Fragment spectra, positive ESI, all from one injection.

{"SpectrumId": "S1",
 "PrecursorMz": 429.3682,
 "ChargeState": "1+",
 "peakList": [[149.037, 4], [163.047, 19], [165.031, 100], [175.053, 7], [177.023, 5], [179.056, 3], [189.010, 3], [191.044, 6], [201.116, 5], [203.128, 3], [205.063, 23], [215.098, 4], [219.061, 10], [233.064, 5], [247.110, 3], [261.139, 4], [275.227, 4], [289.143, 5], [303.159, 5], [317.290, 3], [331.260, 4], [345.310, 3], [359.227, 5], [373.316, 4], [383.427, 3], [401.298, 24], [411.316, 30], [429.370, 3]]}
Composition C29H49O2+; not identified further. A better scan would help confirm this. Much of the strong signal is not assigned to this ion. Observed at 47.0 min.

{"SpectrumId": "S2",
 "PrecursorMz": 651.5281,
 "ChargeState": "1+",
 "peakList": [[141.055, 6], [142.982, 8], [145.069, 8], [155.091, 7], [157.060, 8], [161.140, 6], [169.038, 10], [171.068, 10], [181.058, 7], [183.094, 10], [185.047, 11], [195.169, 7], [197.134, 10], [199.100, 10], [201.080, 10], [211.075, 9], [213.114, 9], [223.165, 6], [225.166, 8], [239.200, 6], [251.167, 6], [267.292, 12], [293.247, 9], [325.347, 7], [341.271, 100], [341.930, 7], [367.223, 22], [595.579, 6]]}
Composition C43H71O4+; not identified further. A better scan would help confirm this. Observed at 47.2 min.

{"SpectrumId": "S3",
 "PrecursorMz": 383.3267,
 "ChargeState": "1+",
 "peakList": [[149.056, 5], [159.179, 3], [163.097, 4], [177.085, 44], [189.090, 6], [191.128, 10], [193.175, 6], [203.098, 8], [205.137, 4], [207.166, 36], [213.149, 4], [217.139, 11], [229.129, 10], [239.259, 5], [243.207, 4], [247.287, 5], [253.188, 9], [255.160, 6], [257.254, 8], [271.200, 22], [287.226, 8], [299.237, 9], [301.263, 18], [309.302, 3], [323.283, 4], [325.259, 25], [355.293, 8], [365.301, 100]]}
Composition C27H43O+; not identified further. A better scan would help confirm this. Much of the strong signal is not assigned to this ion. Observed at 47.2 min.

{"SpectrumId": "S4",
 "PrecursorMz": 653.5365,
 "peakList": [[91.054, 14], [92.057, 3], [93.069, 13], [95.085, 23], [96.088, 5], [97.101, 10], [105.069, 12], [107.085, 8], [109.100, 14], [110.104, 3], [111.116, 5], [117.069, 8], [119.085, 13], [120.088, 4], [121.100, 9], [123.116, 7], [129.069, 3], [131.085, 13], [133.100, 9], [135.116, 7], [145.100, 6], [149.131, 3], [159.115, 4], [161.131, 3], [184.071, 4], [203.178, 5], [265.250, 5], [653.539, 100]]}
Low-mass fragments fit 161.131 C12H17+, 159.115 C12H15+, 149.131 C11H17+, 145.100 C11H13+, 135.116 C10H15+, 133.100 C10H13+, 131.085 C10H11+, 129.069 C10H9+, 123.116 C9H15+, 121.100 C9H13+, 119.085 C9H11+, 117.069 C9H9+, 111.116 C8H15+, 109.100 C8H13+, 107.085 C8H11+, 105.069 C8H9+, 97.101 C7H13+, 95.085 C7H11+, 93.069 C7H9+, 91.054 C7H7+. Observed at 47.4 min.

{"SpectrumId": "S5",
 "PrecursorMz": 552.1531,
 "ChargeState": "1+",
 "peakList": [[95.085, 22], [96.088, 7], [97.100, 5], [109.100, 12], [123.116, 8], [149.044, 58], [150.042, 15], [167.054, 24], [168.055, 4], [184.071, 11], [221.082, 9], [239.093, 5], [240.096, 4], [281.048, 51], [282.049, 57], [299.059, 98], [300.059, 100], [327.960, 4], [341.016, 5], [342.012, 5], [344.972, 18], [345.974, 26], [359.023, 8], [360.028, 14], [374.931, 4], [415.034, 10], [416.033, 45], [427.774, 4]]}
Low-mass fragments fit 149.044 C5H9O5+, 123.116 C9H15+, 109.100 C8H13+, 95.085 C7H11+. Observed at 48.0 min.

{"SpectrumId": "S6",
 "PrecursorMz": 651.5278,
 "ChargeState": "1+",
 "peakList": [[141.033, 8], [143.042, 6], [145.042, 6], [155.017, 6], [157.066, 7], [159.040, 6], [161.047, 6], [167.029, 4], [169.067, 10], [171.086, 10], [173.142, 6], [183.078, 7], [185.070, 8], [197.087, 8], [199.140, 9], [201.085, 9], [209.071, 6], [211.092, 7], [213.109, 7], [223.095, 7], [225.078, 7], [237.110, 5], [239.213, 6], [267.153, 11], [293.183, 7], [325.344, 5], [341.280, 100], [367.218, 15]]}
Composition C43H71O4+; not identified further. A better scan would help confirm this. Much of the strong signal is not assigned to this ion. Observed at 48.2 min.

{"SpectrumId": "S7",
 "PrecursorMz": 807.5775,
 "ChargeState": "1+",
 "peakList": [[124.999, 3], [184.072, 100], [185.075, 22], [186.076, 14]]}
Likely the lipid PC 34:2;O2 (C42H80NO10P, [M+NH4]+). Confidence 0.80. Observed at 48.3 min.
Peaks: 184.072 C5H15NO4P+

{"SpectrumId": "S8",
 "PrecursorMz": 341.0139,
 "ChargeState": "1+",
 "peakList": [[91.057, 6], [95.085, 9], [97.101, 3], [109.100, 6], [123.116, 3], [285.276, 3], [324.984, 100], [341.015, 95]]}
Low-mass fragments fit 109.100 C8H13+, 95.085 C7H11+. Candidate ion formulas, none certain: C10H13O11S+, score 0.18; C16H15Cl2O2S+, score 0.09. Observed at 49.1 min.

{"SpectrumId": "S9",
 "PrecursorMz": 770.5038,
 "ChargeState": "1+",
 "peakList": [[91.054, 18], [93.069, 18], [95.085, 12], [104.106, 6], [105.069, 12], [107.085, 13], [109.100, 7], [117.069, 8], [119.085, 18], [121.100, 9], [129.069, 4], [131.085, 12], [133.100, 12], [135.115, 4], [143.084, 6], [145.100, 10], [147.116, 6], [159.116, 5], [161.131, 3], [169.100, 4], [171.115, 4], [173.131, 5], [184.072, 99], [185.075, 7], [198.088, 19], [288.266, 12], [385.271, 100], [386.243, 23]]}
Best ion formula, uncertain: C45H73NO7P+. Confidence 0.90. Observed at 49.2 min.
Peaks: 386.243 C20H37NO4P+; 385.271 C25H37O3+; 288.266 C20H34N+; 198.088 C6H17NO4P+; 184.072 C5H15NO4P+; 173.131 C13H17+; 171.115 C13H15+; 159.116 C12H15+; 147.116 C11H15+; 145.100 C11H13+; 143.084 C11H11+; 133.100 C10H13+; 131.085 C10H11+; 129.069 C10H9+; 121.100 C9H13+; 119.085 C9H11+; 117.069 C9H9+; 109.100 C8H13+; 107.085 C8H11+; 105.069 C8H9+; 104.106 C5H14NO+; 95.085 C7H11+; 93.069 C7H9+; 91.054 C7H7+

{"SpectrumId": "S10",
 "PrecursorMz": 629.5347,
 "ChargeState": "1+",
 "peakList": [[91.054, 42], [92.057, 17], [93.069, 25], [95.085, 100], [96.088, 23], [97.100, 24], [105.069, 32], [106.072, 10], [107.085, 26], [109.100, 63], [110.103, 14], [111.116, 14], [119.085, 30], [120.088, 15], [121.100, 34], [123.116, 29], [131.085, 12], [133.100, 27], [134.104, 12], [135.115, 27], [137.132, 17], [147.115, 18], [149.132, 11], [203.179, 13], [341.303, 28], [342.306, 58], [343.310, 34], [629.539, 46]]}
Low-mass fragments fit 149.132 C11H17+, 137.132 C10H17+, 135.115 C10H15+, 133.100 C10H13+, 131.085 C10H11+, 123.116 C9H15+, 121.100 C9H13+, 119.085 C9H11+, 111.116 C8H15+, 109.100 C8H13+, 107.085 C8H11+, 105.069 C8H9+, 97.100 C7H13+, 95.085 C7H11+, 93.069 C7H9+, 91.054 C7H7+. Observed at 49.4 min.

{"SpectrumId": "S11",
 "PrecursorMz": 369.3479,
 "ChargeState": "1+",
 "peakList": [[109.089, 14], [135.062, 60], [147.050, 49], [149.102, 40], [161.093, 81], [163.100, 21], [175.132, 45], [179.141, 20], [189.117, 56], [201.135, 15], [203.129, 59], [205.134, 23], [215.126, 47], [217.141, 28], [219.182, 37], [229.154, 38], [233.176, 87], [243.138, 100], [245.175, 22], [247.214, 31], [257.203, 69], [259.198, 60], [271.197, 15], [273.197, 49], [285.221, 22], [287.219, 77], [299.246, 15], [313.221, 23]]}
Composition C27H45+; not identified further. A better scan would help confirm this. Much of the strong signal is not assigned to this ion. Observed at 50.3 min.

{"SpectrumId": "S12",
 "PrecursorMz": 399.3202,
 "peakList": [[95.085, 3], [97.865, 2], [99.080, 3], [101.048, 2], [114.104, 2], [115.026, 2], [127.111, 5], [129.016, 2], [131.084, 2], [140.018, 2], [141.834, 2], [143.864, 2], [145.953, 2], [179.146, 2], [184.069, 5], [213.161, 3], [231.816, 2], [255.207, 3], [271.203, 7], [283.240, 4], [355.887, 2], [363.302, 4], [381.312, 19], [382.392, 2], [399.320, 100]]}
Low-mass fragments fit 131.084 C10H11+, 127.111 C8H15O+, 99.080 C6H11O+, 95.085 C7H11+. Observed at 50.3 min.

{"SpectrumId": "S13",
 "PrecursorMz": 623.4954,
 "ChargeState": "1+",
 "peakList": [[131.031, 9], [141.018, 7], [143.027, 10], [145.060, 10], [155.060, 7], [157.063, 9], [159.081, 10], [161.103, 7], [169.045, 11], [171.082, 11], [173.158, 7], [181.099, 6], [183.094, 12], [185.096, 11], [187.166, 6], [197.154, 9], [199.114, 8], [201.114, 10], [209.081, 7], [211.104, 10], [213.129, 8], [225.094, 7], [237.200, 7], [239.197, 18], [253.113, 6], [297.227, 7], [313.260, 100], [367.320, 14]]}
Composition C41H67O4+; not identified further. A better scan would help confirm this. Much of the strong signal is not assigned to this ion. Observed at 52.3 min.

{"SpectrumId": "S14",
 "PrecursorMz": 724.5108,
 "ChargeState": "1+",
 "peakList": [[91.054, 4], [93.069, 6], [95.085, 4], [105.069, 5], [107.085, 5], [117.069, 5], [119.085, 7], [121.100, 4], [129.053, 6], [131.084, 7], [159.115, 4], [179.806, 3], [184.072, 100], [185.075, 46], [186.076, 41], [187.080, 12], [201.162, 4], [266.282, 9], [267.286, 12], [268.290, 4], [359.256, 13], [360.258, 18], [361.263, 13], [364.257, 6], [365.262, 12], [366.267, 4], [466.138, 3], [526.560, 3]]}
Best ion formula, uncertain: C41H73NO7P+. What was isolated is the M+2 isotope of that ion. Observed at 52.7 min.

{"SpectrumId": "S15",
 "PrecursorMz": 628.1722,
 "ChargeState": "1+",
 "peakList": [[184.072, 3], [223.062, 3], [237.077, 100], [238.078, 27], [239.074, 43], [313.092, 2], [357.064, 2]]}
Candidate ion formulas, none certain: C29H30N3O13+, score 0.19. Observed at 52.8 min.

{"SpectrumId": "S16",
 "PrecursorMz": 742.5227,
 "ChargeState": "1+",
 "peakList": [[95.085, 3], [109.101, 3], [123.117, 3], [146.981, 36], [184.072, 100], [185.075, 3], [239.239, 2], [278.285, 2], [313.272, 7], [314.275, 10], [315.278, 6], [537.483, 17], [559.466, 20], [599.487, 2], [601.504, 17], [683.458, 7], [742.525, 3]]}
Best ion formula, uncertain: C41H75NO8P+. What was isolated is the M+2 isotope of that ion. Confidence 0.70. Observed at 53.0 min.

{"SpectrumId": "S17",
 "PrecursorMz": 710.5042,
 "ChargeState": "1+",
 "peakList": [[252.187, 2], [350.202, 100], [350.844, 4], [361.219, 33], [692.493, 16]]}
Composition C40H73NO7P+; not identified further. A better scan would help confirm this. Confidence 0.98. Observed at 53.2 min.

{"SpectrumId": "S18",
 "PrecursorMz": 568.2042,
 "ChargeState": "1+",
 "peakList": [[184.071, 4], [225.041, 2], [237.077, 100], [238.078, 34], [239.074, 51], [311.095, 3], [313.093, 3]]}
Candidate ion formulas, none certain: C27H35N3NaO7S+, score 0.31. Observed at 53.5 min.

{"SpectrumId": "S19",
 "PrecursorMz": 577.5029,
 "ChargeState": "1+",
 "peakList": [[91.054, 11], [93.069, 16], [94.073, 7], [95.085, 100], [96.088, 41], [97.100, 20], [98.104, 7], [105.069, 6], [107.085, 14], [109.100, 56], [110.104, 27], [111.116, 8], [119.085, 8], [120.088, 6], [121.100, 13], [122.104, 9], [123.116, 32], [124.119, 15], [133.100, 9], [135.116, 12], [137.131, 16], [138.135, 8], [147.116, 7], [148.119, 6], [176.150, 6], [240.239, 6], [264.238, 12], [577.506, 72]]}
Low-mass fragments fit 147.116 C11H15+, 137.131 C10H17+, 135.116 C10H15+, 133.100 C10H13+, 123.116 C9H15+, 121.100 C9H13+, 119.085 C9H11+, 111.116 C8H15+, 109.100 C8H13+, 107.085 C8H11+, 105.069 C8H9+, 97.100 C7H13+, 95.085 C7H11+, 93.069 C7H9+, 91.054 C7H7+. Observed at 53.5 min.

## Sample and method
Organism: Mus musculus
Study design: Lipidomics of mouse lungs during normal postnatal development, comparing post-natal day 7, day 14 and adult animals. Lipid fractions from a modified Folch extraction were analysed by LC-MS/MS.
Strain: C57BL/6J
Method: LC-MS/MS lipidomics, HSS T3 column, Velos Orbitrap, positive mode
Material: lung
Dataset: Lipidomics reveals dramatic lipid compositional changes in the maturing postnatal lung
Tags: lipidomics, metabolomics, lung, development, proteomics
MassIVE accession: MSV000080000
